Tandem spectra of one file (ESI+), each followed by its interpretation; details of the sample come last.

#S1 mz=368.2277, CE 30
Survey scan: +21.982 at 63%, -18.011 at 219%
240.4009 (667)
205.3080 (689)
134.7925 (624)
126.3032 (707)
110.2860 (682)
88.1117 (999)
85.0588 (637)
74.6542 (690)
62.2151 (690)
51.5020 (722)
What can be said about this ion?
Ion formula probably C16H34NO8+. This ion alone may not settle the call. Some main peaks are unassigned, so the spectrum may be mixed. Retention time: 18.7 min.

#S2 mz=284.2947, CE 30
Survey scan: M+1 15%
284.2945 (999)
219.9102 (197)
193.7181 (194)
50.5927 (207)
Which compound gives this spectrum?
Ion formula probably C18H38NO+. This scan alone may not settle the call. Retention time: 18.7 min.

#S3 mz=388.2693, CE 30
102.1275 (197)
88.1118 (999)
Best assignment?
Ion formula probably C20H38NO6+. This scan alone may not settle the call. The spectrum may be mixed. Retention time: 18.7 min.
Annotated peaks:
88.1118 = C5H14N+
102.1275 = C6H16N+

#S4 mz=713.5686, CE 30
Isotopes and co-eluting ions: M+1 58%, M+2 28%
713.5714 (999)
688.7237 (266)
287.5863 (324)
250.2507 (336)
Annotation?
Ion formula C43H78NaO6+; adduct and structure open. This scan alone may not settle the call. Retention time: 18.7 min.

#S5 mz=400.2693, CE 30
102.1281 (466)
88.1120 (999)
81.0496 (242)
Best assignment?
Ion formula probably C21H38NO6+. This ion alone may not settle the call. The spectrum may be mixed. Retention time: 18.7 min.
Annotated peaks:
88.1120 = C5H14N+
102.1281 = C6H16N+

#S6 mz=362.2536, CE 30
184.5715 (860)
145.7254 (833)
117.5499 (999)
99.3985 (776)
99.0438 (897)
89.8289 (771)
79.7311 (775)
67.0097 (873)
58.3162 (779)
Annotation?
Ion formula probably C18H36NO6+. This scan alone may not settle the call. Some main peaks are unassigned, so the spectrum may be mixed. The spectrum may be mixed. Retention time: 18.7 min.

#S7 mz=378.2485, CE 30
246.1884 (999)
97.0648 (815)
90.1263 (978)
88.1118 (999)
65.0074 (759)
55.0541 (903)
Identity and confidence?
Ion formula probably C18H36NO7+. This scan alone may not settle the call. Some main peaks are unassigned, so the spectrum may be mixed. The spectrum may be mixed. Retention time: 18.7 min.

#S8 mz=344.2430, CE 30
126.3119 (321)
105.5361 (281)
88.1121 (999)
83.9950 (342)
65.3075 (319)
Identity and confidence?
Ion formula probably C18H34NO5+. This scan alone may not settle the call. Some main peaks are unassigned, so the spectrum may be mixed. The spectrum may be mixed. Retention time: 18.7 min.

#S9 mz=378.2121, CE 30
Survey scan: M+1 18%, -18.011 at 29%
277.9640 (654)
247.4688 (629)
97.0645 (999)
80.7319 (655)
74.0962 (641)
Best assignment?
Ion formula C17H32NO8+; adduct and structure open. This scan alone may not settle the call. Some main peaks are unassigned, so the spectrum may be mixed. Retention time: 18.7 min.

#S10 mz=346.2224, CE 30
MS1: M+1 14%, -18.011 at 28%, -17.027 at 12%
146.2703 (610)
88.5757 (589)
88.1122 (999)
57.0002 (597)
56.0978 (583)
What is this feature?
Ion formula probably C17H32NO6+. This scan alone may not settle the call. Some main peaks are unassigned, so the spectrum may be mixed. Retention time: 18.7 min.

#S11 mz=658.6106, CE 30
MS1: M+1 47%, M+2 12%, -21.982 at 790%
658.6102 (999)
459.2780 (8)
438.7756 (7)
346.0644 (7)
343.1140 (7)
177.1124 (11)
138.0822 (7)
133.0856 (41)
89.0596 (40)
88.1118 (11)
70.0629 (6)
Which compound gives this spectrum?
A weak lead: Cer 41:1;O2, C41H81NO3, [M+Na]+. Retention time: 18.7 min.
Annotated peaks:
88.1118 = C5H14N+
658.6102 = precursor

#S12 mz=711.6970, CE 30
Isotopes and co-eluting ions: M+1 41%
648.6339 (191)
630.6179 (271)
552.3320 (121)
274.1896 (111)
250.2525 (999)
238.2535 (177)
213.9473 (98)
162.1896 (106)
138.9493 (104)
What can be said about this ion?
C44H91N2O4+; most likely C44H87NO4 as [M+NH4]+. No structure assigned. Likely class: Sphingolipids. Retention time: 18.7 min.
Annotated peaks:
250.2525 = C17H32N+
630.6179 = C42H80NO2+ (loss of C2H11NO2)

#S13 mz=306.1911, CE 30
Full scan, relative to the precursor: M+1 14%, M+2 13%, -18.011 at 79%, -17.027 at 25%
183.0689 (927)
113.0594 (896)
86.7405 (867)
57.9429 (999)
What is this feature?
Ion formula probably C14H28NO6+. This scan alone may not settle the call. Some main peaks are unassigned, so the spectrum may be mixed. Retention time: 18.7 min.

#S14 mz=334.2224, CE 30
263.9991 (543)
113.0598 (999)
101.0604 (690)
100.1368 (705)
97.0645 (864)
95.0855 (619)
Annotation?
Ion formula C16H32NO6+; adduct and structure open. This scan alone may not settle the call. The spectrum may be mixed. Retention time: 18.7 min.
Annotated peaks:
95.0855 = C7H11+
97.0645 = C6H9O+
101.0604 = C5H9O2+
113.0598 = C6H9O2+

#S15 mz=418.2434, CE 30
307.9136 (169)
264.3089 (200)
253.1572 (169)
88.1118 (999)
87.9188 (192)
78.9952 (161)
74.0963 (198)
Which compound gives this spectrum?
Low-mass fragments fit 88.1118 C5H14N+, 74.0963 C4H12N+. No formula scored well. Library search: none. The spectrum may be mixed. Retention time: 18.7 min.

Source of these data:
Species: Caenorhabditis elegans
Instrument: Thermo Orbitrap ID-X Tribrid
Study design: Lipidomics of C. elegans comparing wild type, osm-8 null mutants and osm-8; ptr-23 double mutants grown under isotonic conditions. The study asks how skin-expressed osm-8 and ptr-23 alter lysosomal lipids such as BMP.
Time: day 1 adult
Material: whole worms (day 1 adults)
Genotype: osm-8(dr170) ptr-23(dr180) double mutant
Method: positive mode lipidomics, C18
Medium: NGM plates with OP50, 51 mM NaCl
Title: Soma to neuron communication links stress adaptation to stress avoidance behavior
